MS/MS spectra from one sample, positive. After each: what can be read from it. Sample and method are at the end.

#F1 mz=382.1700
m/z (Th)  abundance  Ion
84.044  120  C4H6NO+
98.060  99  C5H8NO+
111.044  79  C6H7O2+
126.054  466  C6H8NO2+
138.054  999  C7H8NO2+
144.065  294  C6H10NO3+
168.065  411  C8H10NO3+
186.075  408  C8H12NO4+ (C7H16O6 lost)
190.107  181  C8H16NO4+ (C7H12O6 lost)
204.086  558  C8H14NO5+ (C7H14O5 lost)
Identity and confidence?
Tentatively alpha-Fucp-(1->3)-GlcpNAcOMe, COC1OC(CO)C(O)C(OC2OC(C)C(O)C(O)C2O)C1NC(C)=O or a related isomer (C15H27NO10, [M+H]+). Estimated probability 0.51. Observed at 2.1 min.

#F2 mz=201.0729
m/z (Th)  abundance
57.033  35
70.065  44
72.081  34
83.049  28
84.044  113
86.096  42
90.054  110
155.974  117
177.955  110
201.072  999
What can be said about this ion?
Fragments with one fitting formula: 90.054 C3H8NO2+, 84.044 C4H6NO+, 70.065 C4H8N+, 57.033 C3H5O+. Often a marker: 84.044 (glutamate or glutamine fragment), 70.065 (proline immonium); isomers are possible. No formula scored well. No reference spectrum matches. Observed at 2.1 min.

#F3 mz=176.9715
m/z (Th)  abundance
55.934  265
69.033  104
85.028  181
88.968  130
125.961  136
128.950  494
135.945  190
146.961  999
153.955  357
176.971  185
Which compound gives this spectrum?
Likely inorganic or metal-containing ion. Estimated probability 0.80. Observed at 2.1 min.

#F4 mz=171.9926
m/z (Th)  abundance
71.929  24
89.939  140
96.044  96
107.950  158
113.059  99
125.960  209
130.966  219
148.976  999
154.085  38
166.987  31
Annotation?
Likely inorganic or metal-containing ion. Estimated probability 0.80. Observed at 2.1 min.

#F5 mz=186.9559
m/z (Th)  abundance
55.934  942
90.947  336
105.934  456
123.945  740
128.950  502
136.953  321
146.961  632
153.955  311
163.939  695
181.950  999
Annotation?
Likely inorganic or metal-containing ion. Estimated probability 0.80. Observed at 2.1 min.

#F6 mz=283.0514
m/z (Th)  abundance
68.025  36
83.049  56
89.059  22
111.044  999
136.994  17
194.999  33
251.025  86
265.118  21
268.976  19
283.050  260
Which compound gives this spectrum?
Formula candidates: C17H12ClO2+, score 0.74; C16H12O3P+, score 0.13. If C17H12ClO2+: fragment formulas: 251.025 C16H8ClO+, 111.044 C6H7O2+, 83.049 C5H7O+. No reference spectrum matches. Observed at 2.1 min.

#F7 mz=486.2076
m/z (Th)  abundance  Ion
163.086  138  C9H11N2O+
208.084  114  C10H12N2O3+•
223.107  999  C11H15N2O3+
227.101  66  C10H15N2O4+
241.117  130  C11H17N2O4+
259.128  158  C11H19N2O5+
386.191  54  C17H28N3O7+ (C4H4O3 lost)
453.173  58
468.196  500  C21H30N3O9+ (H2O lost)
486.207  496  C21H32N3O10+ precursor
What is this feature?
Best ion formula, uncertain: C21H32N3O10+. Estimated probability 0.59. Observed at 2.2 min.

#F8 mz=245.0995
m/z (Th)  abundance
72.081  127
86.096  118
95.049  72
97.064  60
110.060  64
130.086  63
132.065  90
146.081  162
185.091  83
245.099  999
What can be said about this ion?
Fragments with one fitting formula: 110.060 C6H8NO+, 95.049 C6H7O+, 86.096 C5H12N+, 72.081 C4H10N+. Often a marker: 86.096 (leucine or isoleucine immonium); isomers are possible. No formula scored well. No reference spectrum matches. Observed at 2.2 min.

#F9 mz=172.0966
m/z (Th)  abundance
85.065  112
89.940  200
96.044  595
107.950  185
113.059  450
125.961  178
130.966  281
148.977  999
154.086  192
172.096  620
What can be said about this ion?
Best ion formula, uncertain: C8H14NO3+. Observed at 2.3 min.

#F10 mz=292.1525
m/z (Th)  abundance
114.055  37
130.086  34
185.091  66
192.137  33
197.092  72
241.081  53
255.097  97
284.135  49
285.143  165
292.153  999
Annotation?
Fragments with one fitting formula: 130.086 C6H12NO2+, 114.055 C5H8NO2+. No formula scored well. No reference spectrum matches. Observed at 2.3 min.

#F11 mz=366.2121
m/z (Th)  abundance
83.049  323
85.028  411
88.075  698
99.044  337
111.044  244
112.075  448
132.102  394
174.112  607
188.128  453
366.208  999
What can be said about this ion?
Formula candidates: C16H32NO8+, score 0.82. If C16H32NO8+: peaks explained: 188.128 C9H18NO3+, 174.112 C8H16NO3+, 111.044 C6H7O2+, 99.044 C5H7O2+, 85.028 C4H5O2+, 83.049 C5H7O+. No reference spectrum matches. Observed at 2.3 min.

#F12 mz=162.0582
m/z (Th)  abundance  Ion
74.006  702  C2H4NS+ (C4H8O2 lost)
102.001  184  C3H4NOS+ (C3H8O lost)
102.055  42  C4H8NO2+ (C2H4S lost)
116.972  69
117.979  81
120.011  161  C3H6NO2S+ (C3H6 lost)
132.966  32
134.027  999  C4H8NO2S+ (C2H4 lost)
152.070  31
162.058  618  C6H12NO2S+ precursor
Identity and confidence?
Best ion formula, uncertain: C6H12NO2S+. This spectrum alone may not be enough to confirm it. Estimated probability 0.73. Observed at 2.3 min.
Possible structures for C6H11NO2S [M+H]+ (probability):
  0.24 S-allyl-L-cysteine, C=CCSCC(N)C(=O)O
  0.76 not listed

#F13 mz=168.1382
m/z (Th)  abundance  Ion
96.044  61  C5H6NO+ (C5H12 lost)
98.060  36  C5H8NO+ (C5H10 lost)
110.096  193  C7H12N+ (C3H6O lost)
126.055  64
138.055  123
140.070  25
150.091  34
154.049  39
162.968  20
168.138  999  C10H18NO+ precursor
What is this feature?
Best ion formula, uncertain: C10H18NO+. Estimated probability 0.73. Observed at 2.4 min.

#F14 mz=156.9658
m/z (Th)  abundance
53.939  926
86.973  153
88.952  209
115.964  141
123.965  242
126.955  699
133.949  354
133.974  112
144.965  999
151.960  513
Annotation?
Likely inorganic or metal-containing ion. Estimated probability 0.80. Observed at 2.4 min.

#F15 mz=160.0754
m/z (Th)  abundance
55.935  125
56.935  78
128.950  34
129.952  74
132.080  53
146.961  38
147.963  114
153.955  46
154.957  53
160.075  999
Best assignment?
Best ion formula, uncertain: C10H10NO+. This spectrum alone may not be enough to confirm it. Observed at 2.4 min.

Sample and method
Source given for the study: environmental samples
Material: algae extract 15% in marine DOM
Method: laboratory 16
Extract: PPL solid-phase extraction
Title: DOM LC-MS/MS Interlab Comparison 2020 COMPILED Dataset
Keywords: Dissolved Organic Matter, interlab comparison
